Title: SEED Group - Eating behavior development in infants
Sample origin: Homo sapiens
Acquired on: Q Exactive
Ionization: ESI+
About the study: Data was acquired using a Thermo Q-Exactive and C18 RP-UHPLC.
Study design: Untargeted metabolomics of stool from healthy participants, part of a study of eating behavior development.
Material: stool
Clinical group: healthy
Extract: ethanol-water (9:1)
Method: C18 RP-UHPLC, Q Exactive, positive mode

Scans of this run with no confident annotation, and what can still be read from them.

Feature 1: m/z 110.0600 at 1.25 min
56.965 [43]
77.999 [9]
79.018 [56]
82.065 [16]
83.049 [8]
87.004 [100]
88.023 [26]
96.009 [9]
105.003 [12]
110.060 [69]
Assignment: Ion formula probably C6H8NO+. This scan alone may not settle the call. Some main peaks are unassigned, so the spectrum may be mixed.

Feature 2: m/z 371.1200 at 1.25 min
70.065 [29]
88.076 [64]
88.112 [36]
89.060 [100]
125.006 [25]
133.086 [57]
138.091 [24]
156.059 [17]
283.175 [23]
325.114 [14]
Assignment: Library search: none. Formula candidates: C15H23N4O3S2+ (95% of fragment height). Neutral losses: CH2O2 to 325.114. Low-mass fragments fit 138.091 C8H12NO+, 89.060 C4H9O2+, 88.112 C5H14N+, 88.076 C4H10NO+, 70.065 C4H8N+. Possible markers: 89.060 (polyethylene glycol unit), 70.065 (proline immonium).

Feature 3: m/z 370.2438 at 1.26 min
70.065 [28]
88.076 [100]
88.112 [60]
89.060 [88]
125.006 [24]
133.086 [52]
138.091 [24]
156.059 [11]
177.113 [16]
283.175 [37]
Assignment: Ion formula probably C16H36NO8+. (p = 0.54).
Ranked candidates for C16H35NO8 [M+H]+: OCCNCCOCCOCCOCCOCCOCCOCCO 0.20 | NCCOCCOCCOCCOCCOCCOCCOCCO 0.18 | not listed 0.62
Fragment ions: 70.065 = C4H8N+ | 88.076 = C4H10NO+ | 88.112 = C5H14N+ | 89.060 = C4H9O2+ | 138.091 = C8H12NO+ | 177.113 = C8H17O4+ | 283.175 = C12H27O7+ (loss of C4H9NO)

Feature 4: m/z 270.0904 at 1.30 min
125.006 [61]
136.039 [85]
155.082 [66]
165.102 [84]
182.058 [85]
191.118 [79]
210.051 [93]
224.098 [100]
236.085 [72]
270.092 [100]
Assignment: Ion C11H16N3O3S+, likely [M+H]+ of C11H15N3O3S; structure open. This scan alone may not settle the call. (p = 0.72).
Fragment ions: 125.006 = C6H5OS+ | 136.039 = C7H6NO2+ | 155.082 = C7H11N2O2+ | 165.102 = C9H13N2O+ | 191.118 = C11H15N2O+ (loss of HNO2S) | 270.092 = precursor

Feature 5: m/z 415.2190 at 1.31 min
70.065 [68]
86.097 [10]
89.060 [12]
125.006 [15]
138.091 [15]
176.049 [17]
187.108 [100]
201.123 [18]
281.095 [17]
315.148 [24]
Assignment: Ion C18H31N4O7+, likely [M+H]+ of C18H30N4O7; structure open. (p = 0.88).
Fragment ions: 70.065 = C4H8N+ | 86.097 = C5H12N+ | 89.060 = C4H9O2+ | 138.091 = C8H12NO+ | 187.108 = C8H15N2O3+ | 201.123 = C9H17N2O3+

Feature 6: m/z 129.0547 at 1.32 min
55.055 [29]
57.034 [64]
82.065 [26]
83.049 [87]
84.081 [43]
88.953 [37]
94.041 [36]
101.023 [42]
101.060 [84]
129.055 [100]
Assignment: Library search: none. No formula scored well. Neutral losses: CO to 101.060, C2H4 to 101.023, CH2O2 to 83.049, C2H2O3 to 55.055. Low-mass fragments fit 101.060 C5H9O2+, 101.023 C4H5O3+, 83.049 C5H7O+, 57.034 C3H5O+, 55.055 C4H7+.

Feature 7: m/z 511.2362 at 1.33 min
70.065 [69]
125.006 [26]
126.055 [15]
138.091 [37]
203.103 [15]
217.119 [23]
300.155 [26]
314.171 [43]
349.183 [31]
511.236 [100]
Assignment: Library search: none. No formula scored well. Neutral losses: C6H10O5 to 349.183. Low-mass fragments fit 138.091 C8H12NO+, 126.055 C6H8NO2+, 70.065 C4H8N+. Possible markers: 70.065 (proline immonium).

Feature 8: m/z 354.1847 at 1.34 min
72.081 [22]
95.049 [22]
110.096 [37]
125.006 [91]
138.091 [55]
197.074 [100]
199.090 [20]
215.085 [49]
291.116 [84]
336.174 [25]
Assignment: Ion formula probably C17H28N3O3S+. (p = 0.76).
Fragment ions: 72.081 = C4H10N+ | 95.049 = C6H7O+ | 110.096 = C7H12N+ | 125.006 = C6H5OS+ | 138.091 = C8H12NO+ | 197.074 = C9H13N2OS+ | 199.090 = C9H15N2OS+ | 215.085 = C9H15N2O2S+ | 291.116 = C15H19N2O2S+ (loss of C2H9NO) | 336.174 = C17H26N3O2S+ (loss of H2O)

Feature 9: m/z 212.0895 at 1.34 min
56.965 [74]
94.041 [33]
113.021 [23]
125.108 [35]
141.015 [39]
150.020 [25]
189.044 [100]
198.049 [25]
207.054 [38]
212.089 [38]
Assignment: Composition C8H15NNaO4+; not identified further. This ion alone may not settle the call. Some main peaks are unassigned, so the spectrum may be mixed.

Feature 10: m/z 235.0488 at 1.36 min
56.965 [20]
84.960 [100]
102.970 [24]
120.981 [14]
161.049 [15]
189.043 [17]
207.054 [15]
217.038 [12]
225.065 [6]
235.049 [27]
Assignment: Reads as calcium adduct ion (CaC7H15O6+). (p = 0.77)

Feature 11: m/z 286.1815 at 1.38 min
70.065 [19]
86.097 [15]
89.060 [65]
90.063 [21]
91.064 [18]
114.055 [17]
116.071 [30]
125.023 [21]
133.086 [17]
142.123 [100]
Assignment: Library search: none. No formula scored well. Low-mass fragments fit 142.123 C8H16NO+, 116.071 C5H10NO2+, 114.055 C5H8NO2+, 89.060 C4H9O2+, 86.097 C5H12N+, 70.065 C4H8N+. Possible markers: 89.060 (polyethylene glycol unit), 70.065 (proline immonium).

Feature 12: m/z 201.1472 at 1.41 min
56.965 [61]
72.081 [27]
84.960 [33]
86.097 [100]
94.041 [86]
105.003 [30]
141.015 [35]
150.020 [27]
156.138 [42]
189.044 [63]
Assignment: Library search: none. No formula scored well. Low-mass fragments fit 156.138 C9H18NO+.

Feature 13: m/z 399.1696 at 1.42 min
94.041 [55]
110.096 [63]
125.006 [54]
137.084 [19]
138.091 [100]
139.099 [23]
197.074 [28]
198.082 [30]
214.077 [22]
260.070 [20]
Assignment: Ion C17H27N4O5S+, likely [M+H]+ of C17H26N4O5S; structure open. This scan alone may not settle the call. (p = 0.84).
Fragment ions: 94.041 = C6H6O+• | 110.096 = C7H12N+ | 125.006 = C6H5OS+ | 137.084 = C8H11NO+• | 138.091 = C8H12NO+ | 197.074 = C9H13N2OS+ | 198.082 = C9H14N2OS+• | 260.070 = C9H14N3O4S+

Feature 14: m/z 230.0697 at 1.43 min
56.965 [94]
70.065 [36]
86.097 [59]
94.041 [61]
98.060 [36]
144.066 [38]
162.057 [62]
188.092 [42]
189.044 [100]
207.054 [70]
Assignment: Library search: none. No formula scored well. Low-mass fragments fit 98.060 C5H8NO+, 86.097 C5H12N+, 70.065 C4H8N+. Possible markers: 86.097 (leucine or isoleucine immonium), 70.065 (proline immonium).

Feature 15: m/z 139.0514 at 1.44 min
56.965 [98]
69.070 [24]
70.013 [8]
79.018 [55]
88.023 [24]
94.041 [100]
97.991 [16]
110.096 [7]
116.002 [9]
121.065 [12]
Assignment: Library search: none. No formula scored well. Low-mass fragments fit 79.018 C5H3O+.

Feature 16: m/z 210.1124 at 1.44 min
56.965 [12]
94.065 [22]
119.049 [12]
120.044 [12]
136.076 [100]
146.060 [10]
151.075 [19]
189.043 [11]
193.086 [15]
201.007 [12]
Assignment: Likely Tyrosine ethyl ester, CCOC(=O)C(N)Cc1ccc(O)cc1 (C11H15NO3, [M+H]+). (p = 0.80).
Ranked candidates for C11H15NO3 [M+H]+: Tyrosine ethyl ester, CCOC(=O)C(N)Cc1ccc(O)cc1 0.80 | not listed 0.20
Fragment ions: 94.065 = C6H8N+ | 119.049 = C8H7O+ (loss of C3H9NO2) | 120.044 = C7H6NO+ (loss of C4H10O2) | 136.076 = C8H10NO+ tyrosine immonium | 146.060 = C9H8NO+ (loss of C2H8O2) | 151.075 = C9H11O2+ (loss of C2H5NO) | 193.086 = C11H13O3+ (loss of NH3)

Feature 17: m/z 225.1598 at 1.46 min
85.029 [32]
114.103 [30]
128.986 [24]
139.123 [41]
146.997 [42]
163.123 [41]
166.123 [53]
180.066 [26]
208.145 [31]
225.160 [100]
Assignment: Ion formula probably C12H21N2O2+. (p = 0.53).
Fragment ions: 85.029 = C4H5O2+ | 139.123 = C8H15N2+ (loss of C4H6O2) | 163.123 = C10H15N2+ (loss of C2H6O2) | 166.123 = C10H16NO+ (loss of C2H5NO) | 225.160 = precursor

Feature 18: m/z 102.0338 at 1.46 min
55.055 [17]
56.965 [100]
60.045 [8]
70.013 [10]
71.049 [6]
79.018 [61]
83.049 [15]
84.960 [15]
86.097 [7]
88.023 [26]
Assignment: Ion formula probably C7H4N+. This ion alone may not settle the call. Some main peaks are unassigned, so the spectrum may be mixed.

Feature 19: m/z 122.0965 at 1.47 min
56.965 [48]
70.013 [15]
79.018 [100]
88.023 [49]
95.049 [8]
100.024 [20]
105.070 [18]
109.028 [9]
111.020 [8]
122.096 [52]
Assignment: Ion formula probably C8H12N+. This ion alone may not settle the call. Some main peaks are unassigned, so the spectrum may be mixed.

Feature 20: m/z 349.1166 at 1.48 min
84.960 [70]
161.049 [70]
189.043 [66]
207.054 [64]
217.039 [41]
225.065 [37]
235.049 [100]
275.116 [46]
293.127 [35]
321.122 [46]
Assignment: Reads as calcium adduct ion (CaC13H25O8+). (p = 0.61)

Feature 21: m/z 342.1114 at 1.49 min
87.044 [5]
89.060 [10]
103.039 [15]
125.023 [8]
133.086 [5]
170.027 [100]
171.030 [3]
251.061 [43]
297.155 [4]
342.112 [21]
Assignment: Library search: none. Formula candidates: C14H20N3O5S+ (88% of fragment height). Top candidate: [M+H]+ of C14H19N3O5S. If C14H20N3O5S+: main product ions: 170.027 C7H8NO2S+, 125.023 C6H5O3+, 103.039 C4H7O3+, 89.060 C4H9O2+, 87.044 C4H7O2+.

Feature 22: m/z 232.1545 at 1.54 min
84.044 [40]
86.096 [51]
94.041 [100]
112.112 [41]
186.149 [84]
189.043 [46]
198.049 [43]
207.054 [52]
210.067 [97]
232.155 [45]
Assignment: Ion formula probably C11H22NO4+. Class: Carboxylic acids and derivatives. (p = 0.88).
Fragment ions: 84.044 = C4H6NO+ | 86.096 = C5H12N+ | 94.041 = C6H6O+• | 112.112 = C7H14N+ | 186.149 = C10H20NO2+ (loss of CH2O2) | 232.155 = precursor

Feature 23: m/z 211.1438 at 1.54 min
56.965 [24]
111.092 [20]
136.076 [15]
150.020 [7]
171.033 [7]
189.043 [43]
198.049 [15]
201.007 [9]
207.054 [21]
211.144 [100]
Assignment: Composition C11H19N2O2+; not identified further.

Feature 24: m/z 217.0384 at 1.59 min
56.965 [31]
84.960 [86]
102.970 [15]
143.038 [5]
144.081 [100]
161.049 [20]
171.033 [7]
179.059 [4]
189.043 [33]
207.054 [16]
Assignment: Reads as calcium adduct ion (CaC7H13O5+). (p = 0.66)

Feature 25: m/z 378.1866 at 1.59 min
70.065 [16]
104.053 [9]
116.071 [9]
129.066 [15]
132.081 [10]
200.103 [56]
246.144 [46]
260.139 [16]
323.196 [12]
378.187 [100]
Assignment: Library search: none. Formula candidates: C15H28N3O8+ (87% of fragment height). Neutral losses: C5H8O4 to 246.144. Low-mass fragments fit 132.081 C9H10N+, 129.066 C5H9N2O2+, 116.071 C5H10NO2+, 70.065 C4H8N+. Possible markers: 70.065 (proline immonium).

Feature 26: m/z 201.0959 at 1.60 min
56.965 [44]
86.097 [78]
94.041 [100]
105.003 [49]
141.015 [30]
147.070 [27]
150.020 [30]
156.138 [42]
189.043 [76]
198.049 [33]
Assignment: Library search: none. No formula scored well.

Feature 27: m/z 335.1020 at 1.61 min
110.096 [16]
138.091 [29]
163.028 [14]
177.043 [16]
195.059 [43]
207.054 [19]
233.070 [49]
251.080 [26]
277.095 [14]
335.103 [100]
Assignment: Reads as metal adduct ion. (p = 0.61)

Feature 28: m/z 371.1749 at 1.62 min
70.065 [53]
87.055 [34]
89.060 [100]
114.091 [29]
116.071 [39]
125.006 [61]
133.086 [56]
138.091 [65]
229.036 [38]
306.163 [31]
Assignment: Ion formula probably C16H27N4O4S+. This scan alone may not settle the call. (p = 0.72).
Fragment ions: 70.065 = C4H8N+ | 87.055 = C3H7N2O+ | 114.091 = C6H12NO+ | 116.071 = C5H10NO2+ | 125.006 = C6H5OS+ | 138.091 = C8H12NO+

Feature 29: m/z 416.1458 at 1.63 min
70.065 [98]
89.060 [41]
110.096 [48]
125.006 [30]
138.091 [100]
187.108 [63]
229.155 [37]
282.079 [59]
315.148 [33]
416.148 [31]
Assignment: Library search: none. Formula candidates: C15H27N3NaO7S+ (100% of fragment height). Low-mass fragments fit 138.091 C8H12NO+, 110.096 C7H12N+, 89.060 C4H9O2+, 70.065 C4H8N+. Possible markers: 89.060 (polyethylene glycol unit), 70.065 (proline immonium).

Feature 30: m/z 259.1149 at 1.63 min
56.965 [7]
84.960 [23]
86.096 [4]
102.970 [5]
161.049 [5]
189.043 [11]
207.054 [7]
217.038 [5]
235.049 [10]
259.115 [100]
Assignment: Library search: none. No formula scored well. Low-mass fragments fit 86.096 C5H12N+. Possible markers: 86.096 (leucine or isoleucine immonium).

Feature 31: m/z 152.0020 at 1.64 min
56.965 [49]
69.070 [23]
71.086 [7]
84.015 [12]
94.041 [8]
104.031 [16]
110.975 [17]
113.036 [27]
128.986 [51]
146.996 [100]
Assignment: Reads as metal adduct ion. (p = 0.70)

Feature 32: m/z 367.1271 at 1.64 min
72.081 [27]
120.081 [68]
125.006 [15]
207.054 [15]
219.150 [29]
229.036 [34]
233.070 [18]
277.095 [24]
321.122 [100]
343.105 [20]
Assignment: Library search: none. No formula scored well. Neutral losses: CH2O2 to 321.122. Low-mass fragments fit 120.081 C8H10N+, 72.081 C4H10N+. Possible markers: 120.081 (phenylalanine immonium).

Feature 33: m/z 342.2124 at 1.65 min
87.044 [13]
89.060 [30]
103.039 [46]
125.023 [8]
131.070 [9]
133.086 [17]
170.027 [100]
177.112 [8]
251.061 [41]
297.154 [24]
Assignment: Composition C14H32NO8+; not identified further. This scan alone may not settle the call.

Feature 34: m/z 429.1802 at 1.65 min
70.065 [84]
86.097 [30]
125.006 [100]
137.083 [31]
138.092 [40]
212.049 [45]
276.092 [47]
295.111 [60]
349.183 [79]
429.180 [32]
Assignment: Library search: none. Formula candidates: C18H29N4O6S+ (100% of fragment height). Low-mass fragments fit 138.092 C8H12NO+, 86.097 C5H12N+, 70.065 C4H8N+. Possible markers: 86.097 (leucine or isoleucine immonium), 70.065 (proline immonium).
